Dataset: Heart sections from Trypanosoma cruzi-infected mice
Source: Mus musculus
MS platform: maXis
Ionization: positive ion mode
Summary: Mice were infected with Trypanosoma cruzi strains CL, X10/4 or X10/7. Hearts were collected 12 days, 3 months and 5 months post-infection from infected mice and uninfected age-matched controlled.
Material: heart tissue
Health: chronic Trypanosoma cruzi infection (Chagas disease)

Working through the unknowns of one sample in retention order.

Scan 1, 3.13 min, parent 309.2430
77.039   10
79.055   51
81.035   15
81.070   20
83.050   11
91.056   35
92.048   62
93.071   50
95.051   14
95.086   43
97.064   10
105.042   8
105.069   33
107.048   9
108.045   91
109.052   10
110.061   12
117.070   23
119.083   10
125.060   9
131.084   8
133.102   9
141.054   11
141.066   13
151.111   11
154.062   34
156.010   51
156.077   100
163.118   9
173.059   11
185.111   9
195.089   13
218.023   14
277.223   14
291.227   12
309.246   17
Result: The ion is C19H33O3+. (p = 0.94).
Peaks: 309.246 precursor; 151.111 C10H15O+ loss of C9H18O2; 141.054 C7H9O3+ loss of C12H24; 133.102 C10H13+ loss of C9H20O3; 131.084 C10H11+ loss of C9H22O3; 125.060 C7H9O2+ loss of C12H24O; 117.070 C9H9+ loss of C10H24O3; 107.048 C7H7O+; 105.069 C8H9+; 97.064 C6H9O+; 95.086 C7H11+; 93.071 C7H9+; 91.056 C7H7+; 83.050 C5H7O+; 81.070 C6H9+; 81.035 C5H5O+; 79.055 C6H7+; 77.039 C6H5+

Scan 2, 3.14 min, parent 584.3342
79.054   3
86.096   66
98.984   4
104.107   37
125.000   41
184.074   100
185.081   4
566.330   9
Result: A weak lead: LPC 22:6;O, C30H50NO8P, [M+H]+. (p = 0.58).
Peaks: 184.074 C5H15NO4P+; 125.000 C2H6O4P+; 104.107 C5H14NO+; 86.096 C5H12N+

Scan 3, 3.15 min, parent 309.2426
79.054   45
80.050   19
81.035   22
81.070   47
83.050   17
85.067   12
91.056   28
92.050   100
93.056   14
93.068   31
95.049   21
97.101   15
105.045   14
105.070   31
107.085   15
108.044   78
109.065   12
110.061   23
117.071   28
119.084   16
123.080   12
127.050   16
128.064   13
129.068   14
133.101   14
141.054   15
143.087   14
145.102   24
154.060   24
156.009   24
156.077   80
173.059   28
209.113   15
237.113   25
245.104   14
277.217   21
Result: Best ion formula, uncertain: C19H33O3+. A better scan would help confirm this. Much of the strong signal is not assigned to this ion.

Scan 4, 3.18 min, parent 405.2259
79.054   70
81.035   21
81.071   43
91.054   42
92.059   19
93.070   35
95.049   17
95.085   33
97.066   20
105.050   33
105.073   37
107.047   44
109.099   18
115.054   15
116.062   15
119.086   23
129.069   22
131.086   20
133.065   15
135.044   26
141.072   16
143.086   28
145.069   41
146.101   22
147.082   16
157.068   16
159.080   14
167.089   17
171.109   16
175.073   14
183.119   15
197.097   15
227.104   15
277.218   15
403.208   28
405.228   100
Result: Likely formula C23H32O6 ([M+H]+, ion C23H33O6+). (p = 0.80).
Peaks: 405.228 precursor; 277.218 C18H29O2+ loss of C5H4O4; 197.097 C14H13O+; 159.080 C11H11O+; 143.086 C11H11+; 135.044 C8H7O2+; 133.065 C9H9O+; 131.086 C10H11+; 129.069 C10H9+; 119.086 C9H11+; 115.054 C9H7+; 97.066 C6H9O+; 95.085 C7H11+; 95.049 C6H7O+; 93.070 C7H9+; 91.054 C7H7+; 81.071 C6H9+; 79.054 C6H7+
Possible structures for C23H32O6 [M+H]+ (probability): O=C(O)CCCC1CCC2C(CC(O)C2C=CC(O)COc2ccccc2)OC1 0.32; COC(=O)CCCC=CCC1C(O)CC(O)C1C=CC(O)COc1ccccc1 0.09; something else 0.59

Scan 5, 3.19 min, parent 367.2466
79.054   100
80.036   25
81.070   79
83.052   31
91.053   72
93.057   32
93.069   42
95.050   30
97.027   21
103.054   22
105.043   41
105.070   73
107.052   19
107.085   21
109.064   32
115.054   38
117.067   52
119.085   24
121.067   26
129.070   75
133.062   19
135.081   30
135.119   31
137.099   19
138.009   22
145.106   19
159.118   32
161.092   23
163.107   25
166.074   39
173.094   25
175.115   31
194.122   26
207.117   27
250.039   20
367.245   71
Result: A weak lead: FA 18:1;O3 methyl ester, C19H36O5, [M+Na]+. Another ion of the same compound would help confirm this. (p = 0.69).
Peaks: 367.245 precursor; 135.081 C9H11O+; 133.062 C7H10NaO+; 129.070 C10H9+; 119.085 C9H11+; 115.054 C9H7+; 109.064 C7H9O+; 107.085 C8H11+; 105.070 C8H9+; 103.054 C8H7+; 97.027 C5H5O2+; 95.050 C6H7O+; 93.069 C7H9+; 91.053 C7H7+; 81.070 C6H9+; 79.054 C6H7+

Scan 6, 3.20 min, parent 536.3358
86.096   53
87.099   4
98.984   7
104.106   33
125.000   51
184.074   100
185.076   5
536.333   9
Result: Likely formula C26H50NO8P ([M+H]+, ion C26H51NO8P+). (p = 0.99).
Peaks: 184.074 C5H15NO4P+; 125.000 C2H6O4P+; 104.106 C5H14NO+; 98.984 H4O4P+; 86.096 C5H12N+

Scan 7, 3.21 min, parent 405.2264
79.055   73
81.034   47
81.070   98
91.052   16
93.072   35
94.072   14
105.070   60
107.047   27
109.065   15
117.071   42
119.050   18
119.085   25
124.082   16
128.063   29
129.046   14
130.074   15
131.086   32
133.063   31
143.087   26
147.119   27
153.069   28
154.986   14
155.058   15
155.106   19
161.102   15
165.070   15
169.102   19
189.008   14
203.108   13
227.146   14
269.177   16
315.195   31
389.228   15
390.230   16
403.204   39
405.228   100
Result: Best ion formula, uncertain: C23H33O6+. (p = 0.57).
Peaks: 405.228 precursor; 315.195 C20H27O3+ loss of C3H6O3; 269.177 C15H25O4+ loss of C8H8O2; 169.102 C13H13+; 165.070 C13H9+; 155.106 C9H15O2+; 153.069 C12H9+; 143.087 C11H11+; 131.086 C10H11+; 119.085 C9H11+; 119.050 C8H7O+; 117.071 C9H9+; 109.065 C7H9O+; 105.070 C8H9+; 81.070 C6H9+; 81.034 C5H5O+; 79.055 C6H7+

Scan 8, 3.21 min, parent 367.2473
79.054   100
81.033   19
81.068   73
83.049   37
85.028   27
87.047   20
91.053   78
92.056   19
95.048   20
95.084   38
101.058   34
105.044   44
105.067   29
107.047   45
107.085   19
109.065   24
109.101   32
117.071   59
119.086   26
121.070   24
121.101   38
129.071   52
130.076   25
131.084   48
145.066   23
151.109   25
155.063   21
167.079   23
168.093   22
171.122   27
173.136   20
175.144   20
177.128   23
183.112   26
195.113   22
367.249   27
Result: The ion is C21H35O5+.

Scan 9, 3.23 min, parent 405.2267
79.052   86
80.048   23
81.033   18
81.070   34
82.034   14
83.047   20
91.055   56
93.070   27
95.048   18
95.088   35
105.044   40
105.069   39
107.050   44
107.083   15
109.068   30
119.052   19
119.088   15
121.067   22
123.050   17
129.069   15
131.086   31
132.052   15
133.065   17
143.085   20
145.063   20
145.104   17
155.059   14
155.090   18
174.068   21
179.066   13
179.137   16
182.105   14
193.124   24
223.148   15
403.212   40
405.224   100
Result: Likely formula C23H32O6 ([M+H]+, ion C23H33O6+).

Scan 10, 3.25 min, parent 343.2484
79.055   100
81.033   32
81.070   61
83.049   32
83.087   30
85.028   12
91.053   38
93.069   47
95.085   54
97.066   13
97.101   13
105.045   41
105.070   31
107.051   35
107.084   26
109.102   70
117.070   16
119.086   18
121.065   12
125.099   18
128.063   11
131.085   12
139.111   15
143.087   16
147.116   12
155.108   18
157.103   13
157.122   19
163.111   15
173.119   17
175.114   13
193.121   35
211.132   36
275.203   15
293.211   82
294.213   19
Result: Likely formula C19H34O5 ([M+H]+, ion C19H35O5+). (p = 0.83).
Peaks: 293.211 C18H29O3+ loss of CH6O2; 275.203 C18H27O2+ loss of CH8O3; 211.132 C12H19O3+ loss of C7H16O2; 163.111 C11H15O+ loss of C8H20O4; 157.122 C9H17O2+ loss of C10H18O3; 155.108 C9H15O2+ loss of C10H20O3; 147.116 C11H15+ loss of C8H20O5; 139.111 C9H15O+; 131.085 C10H11+; 121.065 C8H9O+; 119.086 C9H11+; 117.070 C9H9+; 109.102 C8H13+; 107.084 C8H11+; 105.070 C8H9+; 97.101 C7H13+; 97.066 C6H9O+; 95.085 C7H11+; 93.069 C7H9+; 91.053 C7H7+; 85.028 C4H5O2+; 83.087 C6H11+; 83.049 C5H7O+; 81.070 C6H9+; 81.033 C5H5O+; 79.055 C6H7+

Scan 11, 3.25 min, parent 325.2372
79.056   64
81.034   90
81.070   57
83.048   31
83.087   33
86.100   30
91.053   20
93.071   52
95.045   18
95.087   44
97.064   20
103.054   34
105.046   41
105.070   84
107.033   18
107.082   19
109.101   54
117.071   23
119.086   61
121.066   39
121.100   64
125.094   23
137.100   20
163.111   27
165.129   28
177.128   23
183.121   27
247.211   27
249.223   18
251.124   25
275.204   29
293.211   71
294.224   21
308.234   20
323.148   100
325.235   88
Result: Best ion formula, uncertain: C19H33O4+. (p = 0.80).
Peaks: 325.235 precursor; 293.211 C18H29O3+ loss of CH4O; 249.223 C17H29O+ loss of C2H4O3; 177.128 C12H17O+ loss of C7H16O3; 163.111 C11H15O+ loss of C8H18O3; 121.100 C9H13+; 119.086 C9H11+; 117.071 C9H9+; 109.101 C8H13+; 107.033 C3H7O4+; 105.070 C8H9+; 103.054 C8H7+; 97.064 C6H9O+; 95.087 C7H11+; 91.053 C7H7+; 83.087 C6H11+; 83.048 C5H7O+; 81.070 C6H9+; 81.034 C5H5O+

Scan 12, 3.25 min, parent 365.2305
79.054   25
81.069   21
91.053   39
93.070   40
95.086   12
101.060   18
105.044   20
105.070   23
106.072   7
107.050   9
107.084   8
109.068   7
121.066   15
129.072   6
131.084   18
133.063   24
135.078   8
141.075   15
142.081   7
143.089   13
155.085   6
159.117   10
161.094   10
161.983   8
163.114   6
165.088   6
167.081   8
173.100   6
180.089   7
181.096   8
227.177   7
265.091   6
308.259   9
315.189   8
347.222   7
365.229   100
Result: Likely formula C19H34O5 ([M+Na]+, ion C19H34NaO5+). Another ion of the same compound would help confirm this. (p = 0.78).
Peaks: 365.229 precursor; 347.222 C19H32NaO4+ loss of H2O; 165.088 C8H14NaO2+; 161.094 C9H14NaO+; 159.117 C12H15+; 155.085 C12H11+; 135.078 C7H12NaO+; 121.066 C8H9O+; 107.050 C7H7O+; 105.070 C8H9+; 101.060 C5H9O2+; 95.086 C7H11+; 93.070 C7H9+; 79.054 C6H7+

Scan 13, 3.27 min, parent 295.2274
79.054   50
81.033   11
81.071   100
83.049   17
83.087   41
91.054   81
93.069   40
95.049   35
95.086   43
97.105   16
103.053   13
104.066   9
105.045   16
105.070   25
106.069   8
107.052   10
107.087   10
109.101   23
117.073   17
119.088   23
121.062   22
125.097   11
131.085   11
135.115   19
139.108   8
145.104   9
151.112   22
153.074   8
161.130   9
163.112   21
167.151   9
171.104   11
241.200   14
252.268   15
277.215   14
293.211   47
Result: Likely formula C18H30O3 ([M+H]+, ion C18H31O3+). (p = 0.76).
Peaks: 277.215 C18H29O2+ loss of H2O; 163.112 C11H15O+ loss of C7H16O2; 151.112 C10H15O+ loss of C8H16O2; 131.085 C10H11+ loss of C8H20O3; 125.097 C8H13O+ loss of C10H18O2; 109.101 C8H13+ loss of C10H18O3; 105.070 C8H9+ loss of C10H22O3; 95.086 C7H11+; 95.049 C6H7O+; 93.069 C7H9+; 91.054 C7H7+; 83.087 C6H11+; 83.049 C5H7O+; 81.033 C5H5O+; 79.054 C6H7+
Possible structures for C18H30O3 [M+H]+ (probability): 8-(5-hexylfuran-2-yl)octanoic acid, CCCCCCc1ccc(CCCCCCCC(=O)O)o1 0.07; colneleic acid, CCCCCC=CC=COC=CCCCCCCC(=O)O 0.03; something else 0.90

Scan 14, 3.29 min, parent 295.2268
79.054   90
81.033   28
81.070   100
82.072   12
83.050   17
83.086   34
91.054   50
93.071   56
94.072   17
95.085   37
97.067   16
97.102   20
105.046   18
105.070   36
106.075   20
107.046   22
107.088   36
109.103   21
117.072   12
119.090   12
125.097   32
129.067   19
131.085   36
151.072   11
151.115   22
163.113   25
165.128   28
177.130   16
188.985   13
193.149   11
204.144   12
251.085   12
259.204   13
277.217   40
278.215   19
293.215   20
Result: The ion is C18H31O3+. A better scan would help confirm this. (p = 0.97).
Peaks: 277.217 C18H29O2+ loss of H2O; 259.204 C18H27O+ loss of 2 H2O; 165.128 C11H17O+ loss of C7H14O2; 163.113 C11H15O+ loss of C7H16O2; 131.085 C10H11+ loss of C8H20O3; 125.097 C8H13O+ loss of C10H18O2; 105.070 C8H9+ loss of C10H22O3; 97.102 C7H13+ loss of C11H18O3; 95.085 C7H11+; 93.071 C7H9+; 91.054 C7H7+; 83.086 C6H11+; 83.050 C5H7O+; 81.070 C6H9+; 81.033 C5H5O+; 79.054 C6H7+

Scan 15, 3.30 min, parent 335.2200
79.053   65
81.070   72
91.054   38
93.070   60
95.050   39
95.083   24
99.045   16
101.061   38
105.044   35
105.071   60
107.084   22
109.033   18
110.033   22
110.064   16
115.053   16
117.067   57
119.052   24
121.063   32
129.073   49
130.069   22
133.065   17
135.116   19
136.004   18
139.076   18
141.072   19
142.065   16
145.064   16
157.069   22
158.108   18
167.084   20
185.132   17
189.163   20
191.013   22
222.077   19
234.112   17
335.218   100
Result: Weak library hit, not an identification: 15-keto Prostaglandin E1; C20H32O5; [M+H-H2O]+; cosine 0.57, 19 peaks. Mass differences fit C6H10O4 to 189.163. By mass alone: 105.071 C8H9+, 101.061 C5H9O2+, 99.045 C5H7O2+, 93.070 C7H9+, 91.054 C7H7+, 81.070 C6H9+. Commonly read as 91.054 (benzyl or tropylium), though other structures fit.

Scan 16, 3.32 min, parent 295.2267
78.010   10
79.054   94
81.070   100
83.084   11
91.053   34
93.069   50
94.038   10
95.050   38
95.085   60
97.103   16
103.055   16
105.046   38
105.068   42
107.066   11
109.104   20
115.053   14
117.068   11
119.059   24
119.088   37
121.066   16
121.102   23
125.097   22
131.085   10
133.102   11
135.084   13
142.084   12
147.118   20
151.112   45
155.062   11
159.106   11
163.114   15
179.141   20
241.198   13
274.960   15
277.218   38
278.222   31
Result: The ion is C18H31O3+. A better scan would help confirm this. (p = 0.98).
Peaks: 277.218 C18H29O2+ loss of H2O; 151.112 C10H15O+ loss of C8H16O2; 147.118 C11H15+ loss of C7H16O3; 133.102 C10H13+ loss of C8H18O3; 131.085 C10H11+ loss of C8H20O3; 125.097 C8H13O+ loss of C10H18O2; 121.102 C9H13+ loss of C9H18O3; 121.066 C8H9O+ loss of C10H22O2; 117.068 C9H9+ loss of C9H22O3; 115.053 C9H7+ loss of C9H24O3; 103.055 C8H7+ loss of C10H24O3; 95.085 C7H11+; 95.050 C6H7O+; 93.069 C7H9+; 91.053 C7H7+; 81.070 C6H9+; 79.054 C6H7+
